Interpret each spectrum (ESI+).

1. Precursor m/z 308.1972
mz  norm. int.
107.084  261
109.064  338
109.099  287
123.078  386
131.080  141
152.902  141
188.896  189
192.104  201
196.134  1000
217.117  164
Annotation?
Tentative composition C16H26N3O3+. RT = 1911 s

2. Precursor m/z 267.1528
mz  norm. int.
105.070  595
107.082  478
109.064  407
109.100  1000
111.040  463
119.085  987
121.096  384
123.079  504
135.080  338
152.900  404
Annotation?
Losses from the precursor: C6H10O4 to 121.096. Fragments with one fitting formula: 135.080 C9H11O+, 105.070 C8H9+. No confident formula. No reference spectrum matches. RT = 1912 s

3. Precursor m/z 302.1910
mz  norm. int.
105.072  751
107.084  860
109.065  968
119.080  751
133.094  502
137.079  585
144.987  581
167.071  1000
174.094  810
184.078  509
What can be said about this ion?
Fragments with one fitting formula: 109.065 C7H9O+. No confident formula. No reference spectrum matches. RT = 1913 s

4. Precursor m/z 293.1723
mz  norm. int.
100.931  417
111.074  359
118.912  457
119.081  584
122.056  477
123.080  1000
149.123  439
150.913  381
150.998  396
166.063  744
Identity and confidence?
No confident formula. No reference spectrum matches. RT = 1914 s

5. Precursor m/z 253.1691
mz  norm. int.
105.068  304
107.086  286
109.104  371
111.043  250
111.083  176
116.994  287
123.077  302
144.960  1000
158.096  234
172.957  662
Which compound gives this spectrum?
Fragments with one fitting formula: 158.096 C11H12N+, 107.086 C8H11+. No confident formula. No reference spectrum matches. RT = 1917 s

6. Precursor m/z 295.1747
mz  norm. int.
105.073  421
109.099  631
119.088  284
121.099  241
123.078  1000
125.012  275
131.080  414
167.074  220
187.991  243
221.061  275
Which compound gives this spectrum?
No confident formula. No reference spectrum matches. RT = 1919 s

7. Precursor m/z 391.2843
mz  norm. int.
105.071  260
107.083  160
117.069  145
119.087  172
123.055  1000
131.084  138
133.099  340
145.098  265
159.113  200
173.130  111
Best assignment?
Composition C24H39O4+; not identified further. This scan alone may not settle the call. Much of the strong signal is not assigned to this ion. RT = 1921 s

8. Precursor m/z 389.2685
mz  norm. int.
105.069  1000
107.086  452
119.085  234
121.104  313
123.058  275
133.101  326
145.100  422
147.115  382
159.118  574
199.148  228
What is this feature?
Tentative composition C24H37O4+. Another ion of the same compound would help confirm this. RT = 1922 s

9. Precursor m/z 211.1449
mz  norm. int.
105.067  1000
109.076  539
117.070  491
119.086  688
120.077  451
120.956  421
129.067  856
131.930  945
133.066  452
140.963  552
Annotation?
Fragments with one fitting formula: 119.086 C9H11+, 117.070 C9H9+, 109.076 C6H9N2+. No confident formula. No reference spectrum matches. RT = 1924 s

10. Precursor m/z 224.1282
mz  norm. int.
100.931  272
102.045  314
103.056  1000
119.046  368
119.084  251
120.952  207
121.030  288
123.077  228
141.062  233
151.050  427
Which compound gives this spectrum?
Tentative composition C12H18NO3+. This scan alone may not settle the call. Much of the strong signal is not assigned to this ion. RT = 1926 s

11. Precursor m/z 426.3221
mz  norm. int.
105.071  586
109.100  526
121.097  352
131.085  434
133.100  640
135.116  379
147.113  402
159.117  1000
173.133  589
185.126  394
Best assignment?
Composition C24H44NO5+; not identified further. RT = 1927 s

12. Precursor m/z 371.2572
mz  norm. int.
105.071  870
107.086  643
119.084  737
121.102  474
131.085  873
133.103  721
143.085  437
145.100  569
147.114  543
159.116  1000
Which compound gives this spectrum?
Tentative composition C24H35O3+. This scan alone may not settle the call. RT = 1928 s

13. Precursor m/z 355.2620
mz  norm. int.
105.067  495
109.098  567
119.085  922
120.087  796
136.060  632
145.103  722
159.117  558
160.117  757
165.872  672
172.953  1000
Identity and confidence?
Fragments with one fitting formula: 159.117 C12H15+, 119.085 C9H11+. No confident formula. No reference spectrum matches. RT = 1929 s

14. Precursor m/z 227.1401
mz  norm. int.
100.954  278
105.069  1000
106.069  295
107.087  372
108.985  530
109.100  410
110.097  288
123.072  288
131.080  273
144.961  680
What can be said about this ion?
Fragments with one fitting formula: 110.097 C7H12N+. No confident formula. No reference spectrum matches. RT = 1930 s

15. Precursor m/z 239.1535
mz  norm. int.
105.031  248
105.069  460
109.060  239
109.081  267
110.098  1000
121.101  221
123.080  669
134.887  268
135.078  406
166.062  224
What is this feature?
No confident formula. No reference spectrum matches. RT = 1931 s

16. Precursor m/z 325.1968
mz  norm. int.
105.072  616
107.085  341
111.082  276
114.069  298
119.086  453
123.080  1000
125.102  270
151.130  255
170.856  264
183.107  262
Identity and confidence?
No confident formula. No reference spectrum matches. RT = 1933 s

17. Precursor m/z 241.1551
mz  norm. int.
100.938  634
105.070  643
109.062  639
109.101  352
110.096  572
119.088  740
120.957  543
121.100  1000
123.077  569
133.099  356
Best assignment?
Composition C12H21N2O3+; not identified further. Much of the strong signal is not assigned to this ion. RT = 1935 s

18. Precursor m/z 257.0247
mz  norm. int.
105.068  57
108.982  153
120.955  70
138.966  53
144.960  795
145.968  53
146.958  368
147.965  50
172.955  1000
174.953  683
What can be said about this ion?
Likely inorganic or metal-containing ion. (p = 0.80). RT = 1936 s

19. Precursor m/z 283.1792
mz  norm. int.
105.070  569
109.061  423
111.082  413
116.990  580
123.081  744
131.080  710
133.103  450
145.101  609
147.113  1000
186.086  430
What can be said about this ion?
Fragments with one fitting formula: 147.113 C6H15N2O2+, 105.070 C8H9+. No confident formula. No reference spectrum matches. RT = 1938 s

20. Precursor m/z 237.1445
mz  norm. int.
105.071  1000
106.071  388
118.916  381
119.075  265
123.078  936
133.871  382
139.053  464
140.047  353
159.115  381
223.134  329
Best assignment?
No confident formula. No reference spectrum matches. RT = 1939 s

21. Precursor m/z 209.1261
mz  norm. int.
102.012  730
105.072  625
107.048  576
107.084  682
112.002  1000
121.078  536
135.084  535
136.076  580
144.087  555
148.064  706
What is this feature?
No confident formula. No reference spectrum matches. RT = 1940 s

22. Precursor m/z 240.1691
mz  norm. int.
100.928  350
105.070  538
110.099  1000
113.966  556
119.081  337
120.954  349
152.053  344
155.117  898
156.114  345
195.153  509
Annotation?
Fragments with one fitting formula: 105.070 C8H9+. No confident formula. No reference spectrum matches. RT = 1941 s

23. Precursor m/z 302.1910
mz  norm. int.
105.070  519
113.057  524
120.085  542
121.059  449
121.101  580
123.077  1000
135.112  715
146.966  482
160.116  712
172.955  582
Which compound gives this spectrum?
Fragments with one fitting formula: 121.101 C9H13+, 105.070 C8H9+. No confident formula. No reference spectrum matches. RT = 1942 s

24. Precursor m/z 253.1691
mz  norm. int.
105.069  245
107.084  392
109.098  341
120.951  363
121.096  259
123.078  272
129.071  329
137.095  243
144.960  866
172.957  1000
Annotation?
No confident formula. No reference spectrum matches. RT = 1945 s

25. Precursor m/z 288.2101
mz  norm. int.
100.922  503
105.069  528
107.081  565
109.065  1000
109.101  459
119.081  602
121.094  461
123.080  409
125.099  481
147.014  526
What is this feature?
Fragments with one fitting formula: 109.101 C8H13+. No confident formula. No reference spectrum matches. RT = 1947 s

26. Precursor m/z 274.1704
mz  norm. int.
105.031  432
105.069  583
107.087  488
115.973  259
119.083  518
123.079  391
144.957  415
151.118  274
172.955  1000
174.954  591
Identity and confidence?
No confident formula. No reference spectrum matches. RT = 1949 s

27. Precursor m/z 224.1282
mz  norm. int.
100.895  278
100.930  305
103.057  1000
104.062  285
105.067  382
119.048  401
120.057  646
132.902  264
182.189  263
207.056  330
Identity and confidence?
Tentative composition C12H18NO3+. Much of the strong signal is not assigned to this ion. RT = 1953 s

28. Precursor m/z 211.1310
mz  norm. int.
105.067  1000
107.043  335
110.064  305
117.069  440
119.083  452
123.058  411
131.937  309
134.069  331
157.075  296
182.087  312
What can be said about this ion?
Tentative composition C10H20NaO3+. Much of the strong signal is not assigned to this ion. RT = 1956 s

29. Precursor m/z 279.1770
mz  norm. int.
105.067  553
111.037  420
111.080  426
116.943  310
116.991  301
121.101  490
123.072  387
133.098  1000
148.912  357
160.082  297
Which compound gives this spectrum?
Fragments with one fitting formula: 121.101 C9H13+, 111.080 C7H11O+. No confident formula. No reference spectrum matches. RT = 1959 s

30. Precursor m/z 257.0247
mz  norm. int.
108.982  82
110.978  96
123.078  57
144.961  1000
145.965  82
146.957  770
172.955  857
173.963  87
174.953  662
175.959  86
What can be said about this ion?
Likely inorganic or metal-containing ion. (p = 0.80). RT = 1962 s

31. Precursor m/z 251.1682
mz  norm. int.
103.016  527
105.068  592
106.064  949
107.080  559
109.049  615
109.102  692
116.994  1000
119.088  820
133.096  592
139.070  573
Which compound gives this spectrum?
No confident formula. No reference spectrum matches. RT = 1964 s

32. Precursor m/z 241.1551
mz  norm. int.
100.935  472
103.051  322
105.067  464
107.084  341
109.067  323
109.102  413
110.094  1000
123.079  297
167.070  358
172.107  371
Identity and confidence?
Tentative composition C12H21N2O3+. Much of the strong signal is not assigned to this ion. RT = 1965 s

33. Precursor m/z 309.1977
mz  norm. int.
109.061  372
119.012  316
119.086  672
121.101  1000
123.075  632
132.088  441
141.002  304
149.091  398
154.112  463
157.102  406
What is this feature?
Fragments with one fitting formula: 157.102 C12H13+, 121.101 C9H13+. No confident formula. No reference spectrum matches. RT = 1968 s

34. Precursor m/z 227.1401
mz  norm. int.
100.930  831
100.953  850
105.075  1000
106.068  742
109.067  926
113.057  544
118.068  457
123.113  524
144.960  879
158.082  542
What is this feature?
No confident formula. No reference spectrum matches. RT = 1972 s

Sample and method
Listed for the study as a whole: rat, mouse
Mass spectrometer: 6530 QTOF/MS
Preparation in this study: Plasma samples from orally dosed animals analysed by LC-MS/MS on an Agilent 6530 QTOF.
Material: plasma
Time: 1 h
Study: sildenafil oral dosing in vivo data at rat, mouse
Tags: sildenafil, in vivo, oral dosing, rat, mouse
Repository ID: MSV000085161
